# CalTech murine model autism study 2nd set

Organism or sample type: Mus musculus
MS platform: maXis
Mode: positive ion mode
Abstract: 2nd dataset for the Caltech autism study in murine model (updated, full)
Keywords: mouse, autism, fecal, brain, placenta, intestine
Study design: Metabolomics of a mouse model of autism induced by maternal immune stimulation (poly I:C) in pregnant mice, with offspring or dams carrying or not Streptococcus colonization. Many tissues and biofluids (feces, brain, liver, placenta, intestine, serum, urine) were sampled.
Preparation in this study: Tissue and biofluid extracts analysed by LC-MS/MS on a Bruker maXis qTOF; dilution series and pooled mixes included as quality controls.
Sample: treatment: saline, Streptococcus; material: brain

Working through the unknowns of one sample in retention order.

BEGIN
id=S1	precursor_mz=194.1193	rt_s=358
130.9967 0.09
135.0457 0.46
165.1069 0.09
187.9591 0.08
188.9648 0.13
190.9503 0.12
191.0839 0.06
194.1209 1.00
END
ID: Mass differences fit C3H9N to 135.0457. Ranked ion formulas (unconfirmed): C11H16NO2+ (27% of fragment height). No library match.

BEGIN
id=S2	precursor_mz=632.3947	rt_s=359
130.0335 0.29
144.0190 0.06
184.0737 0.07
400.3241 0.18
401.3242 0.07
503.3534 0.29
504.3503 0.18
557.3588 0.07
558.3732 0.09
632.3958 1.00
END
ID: Mass differences fit C5H7NO3 to 503.3534. Likely formula C31H57N3O8S ([M+H]+, ion C31H58N3O8S+). Class: Carboxylic acids and derivatives. This scan alone may not settle the call. Confidence 0.87.
Structure candidates for C31H57N3O8S [M+H]+, most likely first: CCCCCCCCCCCCCCCCCCOC(=O)CCSCC(NC(=O)CCC(N)C(=O)O)C(=O)NCC(=O)O (in silico), p=18%; none of these, p=82%

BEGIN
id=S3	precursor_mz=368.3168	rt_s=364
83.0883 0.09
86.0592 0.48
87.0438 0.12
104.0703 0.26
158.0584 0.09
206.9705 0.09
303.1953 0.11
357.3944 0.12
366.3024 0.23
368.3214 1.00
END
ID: Fragments: 104.0703 C4H10NO2+, 87.0438 C4H7O2+, 86.0592 C4H8NO+. Likely formula C22H41NO3 ([M+H]+, ion C22H42NO3+).

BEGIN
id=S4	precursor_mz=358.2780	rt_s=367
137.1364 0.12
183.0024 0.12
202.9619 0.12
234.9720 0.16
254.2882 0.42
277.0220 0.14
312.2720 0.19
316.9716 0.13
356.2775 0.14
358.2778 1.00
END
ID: Mass differences fit CH2O2 to 312.2720. Formula: undetermined. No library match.

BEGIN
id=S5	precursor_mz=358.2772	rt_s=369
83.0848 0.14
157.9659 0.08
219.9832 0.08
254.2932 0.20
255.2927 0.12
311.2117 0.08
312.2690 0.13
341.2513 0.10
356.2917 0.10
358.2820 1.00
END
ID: Mass differences fit NH3 to 341.2513. Low-mass fragments fit 83.0848 C6H11+. Formula: undetermined. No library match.

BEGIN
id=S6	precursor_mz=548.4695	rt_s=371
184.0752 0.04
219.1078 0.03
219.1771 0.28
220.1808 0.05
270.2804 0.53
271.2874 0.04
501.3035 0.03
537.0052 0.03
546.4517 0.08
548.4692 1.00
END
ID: Ranked ion formulas (unconfirmed): C34H62NO4+ (49% of fragment height). If C34H62NO4+: main product ions: 270.2804 C17H36NO+, 219.1771 C15H23O+, 184.0752 C12H10NO+. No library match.

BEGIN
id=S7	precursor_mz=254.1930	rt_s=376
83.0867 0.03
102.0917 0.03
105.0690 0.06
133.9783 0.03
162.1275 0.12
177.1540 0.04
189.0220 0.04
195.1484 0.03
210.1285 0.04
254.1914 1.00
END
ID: Ion formula probably C18H24N+. This scan alone may not settle the call.

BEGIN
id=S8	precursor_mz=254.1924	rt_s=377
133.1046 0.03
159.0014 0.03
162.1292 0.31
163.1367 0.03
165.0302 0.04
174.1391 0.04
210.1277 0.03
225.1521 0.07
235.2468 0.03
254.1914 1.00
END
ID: Main product ions: 210.1277 C15H16N+, 162.1292 C11H16N+. Ion formula probably C18H24N+. Confidence 0.53.

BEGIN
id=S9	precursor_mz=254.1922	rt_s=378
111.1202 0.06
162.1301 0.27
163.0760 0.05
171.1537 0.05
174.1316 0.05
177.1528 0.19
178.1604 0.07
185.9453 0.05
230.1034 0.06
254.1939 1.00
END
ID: Ion formula probably C18H24N+. This scan alone may not settle the call.

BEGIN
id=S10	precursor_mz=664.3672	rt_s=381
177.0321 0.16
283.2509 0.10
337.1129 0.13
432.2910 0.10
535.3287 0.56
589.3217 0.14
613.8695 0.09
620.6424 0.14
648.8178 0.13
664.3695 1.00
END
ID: Mass differences fit C5H7NO3 to 535.3287. Formula: undetermined. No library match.

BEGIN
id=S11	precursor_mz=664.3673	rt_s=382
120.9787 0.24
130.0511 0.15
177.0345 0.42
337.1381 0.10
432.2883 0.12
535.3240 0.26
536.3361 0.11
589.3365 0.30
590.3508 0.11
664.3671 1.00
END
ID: Mass differences fit C2H5NO2 to 589.3365, C5H7NO3 to 535.3240. Formula: undetermined. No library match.

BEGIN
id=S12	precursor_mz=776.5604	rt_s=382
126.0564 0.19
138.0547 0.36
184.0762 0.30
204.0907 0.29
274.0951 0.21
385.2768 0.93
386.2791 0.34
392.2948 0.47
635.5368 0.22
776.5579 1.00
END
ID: Assigned ions: 184.0762 C12H10NO+, 138.0547 C7H8NO2+, 126.0564 C6H8NO2+. Ion formula probably C45H79NO7P+. Class: Glycerophospholipids. Confidence 0.74.

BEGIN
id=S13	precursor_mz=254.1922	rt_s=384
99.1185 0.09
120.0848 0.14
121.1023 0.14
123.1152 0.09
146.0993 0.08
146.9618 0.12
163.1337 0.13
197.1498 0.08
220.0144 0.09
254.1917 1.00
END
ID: Ion formula probably C18H24N+. This scan alone may not settle the call.

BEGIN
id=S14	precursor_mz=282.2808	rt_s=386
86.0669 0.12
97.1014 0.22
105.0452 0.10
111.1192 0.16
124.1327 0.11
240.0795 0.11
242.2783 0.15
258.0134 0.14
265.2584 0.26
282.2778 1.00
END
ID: Composition C18H36NO+; not identified further. This scan alone may not settle the call.

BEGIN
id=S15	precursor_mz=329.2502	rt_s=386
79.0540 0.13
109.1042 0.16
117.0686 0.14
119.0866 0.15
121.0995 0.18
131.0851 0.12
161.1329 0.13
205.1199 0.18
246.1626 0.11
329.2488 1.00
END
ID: Ion formula probably C22H33O2+.

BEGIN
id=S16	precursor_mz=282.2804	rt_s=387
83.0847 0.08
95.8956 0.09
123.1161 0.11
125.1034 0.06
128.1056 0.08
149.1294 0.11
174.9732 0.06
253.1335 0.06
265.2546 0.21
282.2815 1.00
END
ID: Mass differences fit NH3 to 265.2546. Fragment formulas: 265.2546 C18H33O+, 123.1161 C9H15+, 83.0847 C6H11+. A weak lead: FA 18:1 amide, C18H35NO, [M+H]+.

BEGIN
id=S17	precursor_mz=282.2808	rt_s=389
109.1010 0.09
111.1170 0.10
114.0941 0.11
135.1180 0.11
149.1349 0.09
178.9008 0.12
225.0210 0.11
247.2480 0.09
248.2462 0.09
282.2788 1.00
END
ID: Peaks explained: 135.1180 C10H15+, 111.1170 C8H15+, 109.1010 C8H13+. Ion formula probably C18H36NO+.

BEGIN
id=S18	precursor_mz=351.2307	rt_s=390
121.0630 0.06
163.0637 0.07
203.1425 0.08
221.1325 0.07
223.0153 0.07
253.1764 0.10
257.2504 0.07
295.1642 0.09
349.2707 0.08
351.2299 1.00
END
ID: Composition C22H32NaO2+; not identified further. Another ion of the same compound would help confirm this.

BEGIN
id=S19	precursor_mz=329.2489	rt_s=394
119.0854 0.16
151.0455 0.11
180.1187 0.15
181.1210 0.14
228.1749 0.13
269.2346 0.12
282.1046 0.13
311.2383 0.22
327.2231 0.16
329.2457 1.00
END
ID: Mass differences fit H2O to 311.2383. Formula: undetermined. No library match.

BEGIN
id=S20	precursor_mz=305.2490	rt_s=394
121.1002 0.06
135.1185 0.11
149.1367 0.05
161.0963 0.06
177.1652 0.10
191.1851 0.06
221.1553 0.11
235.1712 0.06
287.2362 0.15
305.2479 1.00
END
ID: Fragments: 287.2362 C20H31O+, 235.1712 C15H23O2+, 221.1553 C14H21O2+, 177.1652 C13H21+, 161.0963 C11H13O+, 135.1185 C10H15+. Composition C20H33O2+; not identified further.

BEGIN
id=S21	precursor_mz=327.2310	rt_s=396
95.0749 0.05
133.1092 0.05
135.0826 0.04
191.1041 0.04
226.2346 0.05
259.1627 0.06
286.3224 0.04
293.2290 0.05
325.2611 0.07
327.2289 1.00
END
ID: Composition C20H32NaO2+; not identified further. Another ion of the same compound would help confirm this.

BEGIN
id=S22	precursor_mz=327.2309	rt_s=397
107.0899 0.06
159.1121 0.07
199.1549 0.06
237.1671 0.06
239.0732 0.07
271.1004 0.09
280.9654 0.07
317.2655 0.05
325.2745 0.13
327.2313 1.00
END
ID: Composition C20H32NaO2+; not identified further. Another ion of the same compound would help confirm this.

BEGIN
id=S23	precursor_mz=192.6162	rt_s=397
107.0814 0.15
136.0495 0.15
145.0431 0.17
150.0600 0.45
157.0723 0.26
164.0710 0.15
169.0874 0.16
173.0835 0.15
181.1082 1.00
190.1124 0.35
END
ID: Formula: undetermined. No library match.

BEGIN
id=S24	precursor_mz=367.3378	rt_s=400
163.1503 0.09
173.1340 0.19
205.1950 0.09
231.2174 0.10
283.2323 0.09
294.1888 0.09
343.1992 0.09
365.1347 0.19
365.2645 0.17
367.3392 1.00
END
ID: Ion formula probably C27H43+. This scan alone may not settle the call.

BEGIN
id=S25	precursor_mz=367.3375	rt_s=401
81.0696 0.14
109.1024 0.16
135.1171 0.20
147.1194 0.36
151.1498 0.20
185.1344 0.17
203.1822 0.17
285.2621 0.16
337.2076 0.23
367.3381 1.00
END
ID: Ion formula probably C27H43+. This scan alone may not settle the call.

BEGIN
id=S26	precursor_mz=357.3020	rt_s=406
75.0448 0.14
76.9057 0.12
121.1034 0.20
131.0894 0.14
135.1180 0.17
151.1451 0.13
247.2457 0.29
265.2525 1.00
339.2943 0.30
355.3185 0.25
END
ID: Mass differences fit H2O to 339.2943. Assigned ions: 339.2943 C21H39O3+, 265.2525 C18H33O+. Composition C21H41O4+; not identified further. Confidence 0.98.

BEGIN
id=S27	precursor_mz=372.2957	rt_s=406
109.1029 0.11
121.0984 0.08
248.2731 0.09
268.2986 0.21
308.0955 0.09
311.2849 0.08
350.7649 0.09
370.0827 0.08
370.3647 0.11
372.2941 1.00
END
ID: Low-mass fragments fit 109.1029 C8H13+. Formula: undetermined. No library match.

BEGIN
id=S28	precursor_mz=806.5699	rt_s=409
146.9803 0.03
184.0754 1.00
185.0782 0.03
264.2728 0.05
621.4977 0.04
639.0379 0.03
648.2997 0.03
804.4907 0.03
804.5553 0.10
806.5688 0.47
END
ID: Likely formula C46H80NO8P ([M+H]+, ion C46H81NO8P+). Class: Glycerophospholipids. Confidence 0.84.

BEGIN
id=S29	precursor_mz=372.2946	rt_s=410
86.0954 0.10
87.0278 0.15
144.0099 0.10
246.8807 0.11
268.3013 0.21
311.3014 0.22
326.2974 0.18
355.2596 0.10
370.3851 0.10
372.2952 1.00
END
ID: Low-mass fragments fit 86.0954 C5H12N+. Commonly read as 86.0954 (leucine or isoleucine immonium), though other structures fit. Formula: undetermined. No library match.

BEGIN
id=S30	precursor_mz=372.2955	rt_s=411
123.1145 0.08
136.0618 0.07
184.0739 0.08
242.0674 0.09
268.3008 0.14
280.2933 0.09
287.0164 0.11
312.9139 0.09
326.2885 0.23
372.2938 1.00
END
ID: Mass differences fit CH2O2 to 326.2885. Formula: undetermined. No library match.

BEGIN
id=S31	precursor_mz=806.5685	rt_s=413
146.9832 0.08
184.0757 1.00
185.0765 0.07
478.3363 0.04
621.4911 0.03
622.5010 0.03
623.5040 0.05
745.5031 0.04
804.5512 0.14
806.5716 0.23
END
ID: Likely formula C46H80NO8P ([M+H]+, ion C46H81NO8P+). Class: Glycerophospholipids. Confidence 0.90.

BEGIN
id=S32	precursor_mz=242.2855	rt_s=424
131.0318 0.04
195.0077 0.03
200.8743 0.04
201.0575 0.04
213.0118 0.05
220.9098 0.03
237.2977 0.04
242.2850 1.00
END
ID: Ion formula probably C16H36N+.

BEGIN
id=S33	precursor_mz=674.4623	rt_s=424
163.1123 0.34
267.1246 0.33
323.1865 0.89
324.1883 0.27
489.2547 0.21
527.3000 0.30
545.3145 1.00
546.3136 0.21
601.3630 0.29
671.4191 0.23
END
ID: Assigned ions: 546.3136 C30H44NO8+, 545.3145 C31H45O8+, 489.2547 C27H37O8+, 323.1865 C18H27O5+, 267.1246 C14H19O5+, 163.1123 C11H15O+. Ion formula probably C39H64NO8+. Class: Benzene and substituted derivatives. Confidence 0.86.

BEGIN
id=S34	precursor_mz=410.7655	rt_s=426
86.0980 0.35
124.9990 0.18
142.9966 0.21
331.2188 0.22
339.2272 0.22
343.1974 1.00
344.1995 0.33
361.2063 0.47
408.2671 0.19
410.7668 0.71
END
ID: Low-mass fragments fit 86.0980 C5H12N+. Commonly read as 86.0980 (leucine or isoleucine immonium), though other structures fit. Formula: undetermined. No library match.
